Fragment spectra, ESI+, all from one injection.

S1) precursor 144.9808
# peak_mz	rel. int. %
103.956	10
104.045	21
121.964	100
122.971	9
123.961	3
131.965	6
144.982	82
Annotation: Likely inorganic or metal-containing ion. Observed at 8.7 min.

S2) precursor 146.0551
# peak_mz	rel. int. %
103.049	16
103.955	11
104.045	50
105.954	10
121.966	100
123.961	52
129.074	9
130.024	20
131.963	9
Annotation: Ion formula probably C4H8N3O3+. Much of the strong signal is not assigned to this ion. Observed at 8.8 min.

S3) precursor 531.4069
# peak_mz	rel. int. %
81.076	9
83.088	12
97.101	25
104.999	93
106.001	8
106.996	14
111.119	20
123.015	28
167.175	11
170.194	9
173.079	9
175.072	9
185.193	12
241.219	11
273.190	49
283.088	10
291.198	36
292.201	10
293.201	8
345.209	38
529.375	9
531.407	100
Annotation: The ion is C30H59O5S+. A better scan would help confirm this. Observed at 8.9 min.

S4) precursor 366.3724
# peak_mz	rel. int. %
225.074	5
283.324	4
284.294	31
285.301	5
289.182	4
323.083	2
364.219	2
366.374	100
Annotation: Ion formula probably C24H48NO+. Observed at 8.6 min.
Annotated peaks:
284.294 C18H38NO+ (loss of C6H10)
366.374 C24H48NO+ precursor
Structure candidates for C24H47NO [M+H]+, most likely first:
N-cyclohexyloctadecanamide, CCCCCCCCCCCCCCCCCC(=O)NC1CCCCC1, p=0.20
N-cyclohexyl-7-ethyl-2-pentylundecanamide, CCCCCC(CCCCC(CC)CCCC)C(=O)NC1CCCCC1, p=0.04
N-(3-ethylcyclobutyl)octadecanamide, CCCCCCCCCCCCCCCCCC(=O)NC1CC(CC)C1, p=0.04
not listed, p=0.72

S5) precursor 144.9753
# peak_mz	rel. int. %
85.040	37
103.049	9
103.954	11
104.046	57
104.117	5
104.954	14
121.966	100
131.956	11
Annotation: Likely inorganic or metal-containing ion. Observed at 8.9 min.

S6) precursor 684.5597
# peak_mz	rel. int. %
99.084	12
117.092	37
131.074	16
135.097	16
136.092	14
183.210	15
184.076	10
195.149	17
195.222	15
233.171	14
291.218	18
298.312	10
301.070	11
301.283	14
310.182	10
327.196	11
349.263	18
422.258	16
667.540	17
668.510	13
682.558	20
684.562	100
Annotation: Ion formula probably C36H78NO10+. A better scan would help confirm this. Observed at 8.3 min.

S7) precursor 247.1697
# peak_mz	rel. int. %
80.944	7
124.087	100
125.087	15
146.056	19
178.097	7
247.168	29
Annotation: Ion formula probably C16H23O2+. A better scan would help confirm this. Much of the strong signal is not assigned to this ion. Observed at 8.5 min.

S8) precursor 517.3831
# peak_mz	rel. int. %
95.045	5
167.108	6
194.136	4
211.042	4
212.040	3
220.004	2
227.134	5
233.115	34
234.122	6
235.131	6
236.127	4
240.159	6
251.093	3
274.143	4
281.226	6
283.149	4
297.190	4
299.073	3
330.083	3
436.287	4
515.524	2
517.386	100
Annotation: C30H54NaO5+; most likely C30H54O5 as [M+Na]+. No structure assigned. A better scan would help confirm this. Observed at 8.6 min.
Annotated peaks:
95.045 C4H8NaO+
167.108 C10H15O2+
233.115 C12H18NaO3+
281.226 C21H29+
517.386 C30H54NaO5+ precursor

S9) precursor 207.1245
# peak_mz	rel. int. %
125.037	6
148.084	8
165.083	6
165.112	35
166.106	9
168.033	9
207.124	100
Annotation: The ion is C10H15N4O+. A better scan would help confirm this. Observed at 8.9 min.

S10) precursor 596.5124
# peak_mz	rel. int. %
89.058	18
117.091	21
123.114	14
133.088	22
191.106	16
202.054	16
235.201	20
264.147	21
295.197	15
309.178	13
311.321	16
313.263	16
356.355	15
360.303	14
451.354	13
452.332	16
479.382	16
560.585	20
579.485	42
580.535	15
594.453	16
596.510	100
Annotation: Ion formula probably C32H70NO8+. A better scan would help confirm this. Observed at 8.3 min.

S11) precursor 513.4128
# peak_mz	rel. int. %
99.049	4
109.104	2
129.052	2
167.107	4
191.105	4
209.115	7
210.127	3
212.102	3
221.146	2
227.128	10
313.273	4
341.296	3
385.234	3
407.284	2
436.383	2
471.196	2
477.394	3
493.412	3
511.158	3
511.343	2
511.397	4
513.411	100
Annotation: Ion formula probably C28H58NaO6+. This ion alone may not settle the call. Observed at 8.4 min.

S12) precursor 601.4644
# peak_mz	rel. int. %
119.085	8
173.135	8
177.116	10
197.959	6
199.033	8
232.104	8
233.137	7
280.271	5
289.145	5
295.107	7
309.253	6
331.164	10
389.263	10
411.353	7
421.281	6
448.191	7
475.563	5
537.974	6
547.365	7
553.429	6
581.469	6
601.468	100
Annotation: Ion formula probably C32H66NaO8+. This ion alone may not settle the call. Observed at 8.3 min.

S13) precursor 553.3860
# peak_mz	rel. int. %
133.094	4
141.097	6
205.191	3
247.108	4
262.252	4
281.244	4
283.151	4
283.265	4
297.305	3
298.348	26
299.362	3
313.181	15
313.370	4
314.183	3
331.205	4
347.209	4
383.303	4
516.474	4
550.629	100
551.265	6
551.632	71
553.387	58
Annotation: Ion formula probably C33H54NaO5+. A better scan would help confirm this. Much of the strong signal is not assigned to this ion. Observed at 8.9 min.

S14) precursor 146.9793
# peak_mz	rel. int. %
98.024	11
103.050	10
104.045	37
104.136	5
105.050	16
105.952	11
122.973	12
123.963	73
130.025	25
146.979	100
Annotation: Not annotated. Observed at 9.0 min.

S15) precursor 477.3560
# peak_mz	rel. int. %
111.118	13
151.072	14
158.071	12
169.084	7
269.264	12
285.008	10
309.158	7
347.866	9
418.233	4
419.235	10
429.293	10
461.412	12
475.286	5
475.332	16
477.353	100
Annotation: Ion formula probably C27H50NaO5+. This ion alone may not settle the call. Observed at 8.5 min.

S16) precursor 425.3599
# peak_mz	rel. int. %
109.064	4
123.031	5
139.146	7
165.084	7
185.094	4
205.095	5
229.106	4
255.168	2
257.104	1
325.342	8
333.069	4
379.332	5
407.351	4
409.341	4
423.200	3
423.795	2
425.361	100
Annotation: Ion formula probably C24H50NaO4+. This ion alone may not settle the call. Observed at 8.4 min.

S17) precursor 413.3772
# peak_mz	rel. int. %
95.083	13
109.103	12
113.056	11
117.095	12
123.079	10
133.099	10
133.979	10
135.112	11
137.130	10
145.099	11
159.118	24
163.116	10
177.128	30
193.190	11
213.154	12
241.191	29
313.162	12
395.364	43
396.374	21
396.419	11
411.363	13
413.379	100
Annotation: The ion is C29H49O+. Observed at 8.3 min.

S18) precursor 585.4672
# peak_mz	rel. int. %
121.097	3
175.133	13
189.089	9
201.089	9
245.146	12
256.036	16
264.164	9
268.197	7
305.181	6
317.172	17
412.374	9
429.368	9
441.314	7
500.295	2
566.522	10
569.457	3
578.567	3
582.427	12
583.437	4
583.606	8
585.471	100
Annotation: Ion formula probably C32H66NaO7+. This ion alone may not settle the call. Observed at 8.7 min.

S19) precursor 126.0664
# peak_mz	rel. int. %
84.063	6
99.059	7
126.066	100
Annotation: Ion formula probably C5H8N3O+. A better scan would help confirm this. Observed at 9.0 min.

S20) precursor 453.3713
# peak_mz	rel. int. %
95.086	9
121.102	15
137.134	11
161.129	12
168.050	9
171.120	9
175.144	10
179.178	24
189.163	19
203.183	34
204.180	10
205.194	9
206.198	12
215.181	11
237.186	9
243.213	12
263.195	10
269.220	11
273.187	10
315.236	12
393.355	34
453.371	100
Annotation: The ion is C31H49O2+. Observed at 8.8 min.

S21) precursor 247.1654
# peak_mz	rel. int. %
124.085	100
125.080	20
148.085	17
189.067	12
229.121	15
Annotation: Ion formula probably C12H19N6+. A better scan would help confirm this. Much of the strong signal is not assigned to this ion. Observed at 8.7 min.

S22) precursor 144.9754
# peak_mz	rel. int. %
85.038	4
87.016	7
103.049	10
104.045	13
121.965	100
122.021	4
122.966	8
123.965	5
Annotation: Likely inorganic or metal-containing ion. Observed at 9.2 min.

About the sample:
Sample origin: Homo sapiens
MS platform: maXis
Preparation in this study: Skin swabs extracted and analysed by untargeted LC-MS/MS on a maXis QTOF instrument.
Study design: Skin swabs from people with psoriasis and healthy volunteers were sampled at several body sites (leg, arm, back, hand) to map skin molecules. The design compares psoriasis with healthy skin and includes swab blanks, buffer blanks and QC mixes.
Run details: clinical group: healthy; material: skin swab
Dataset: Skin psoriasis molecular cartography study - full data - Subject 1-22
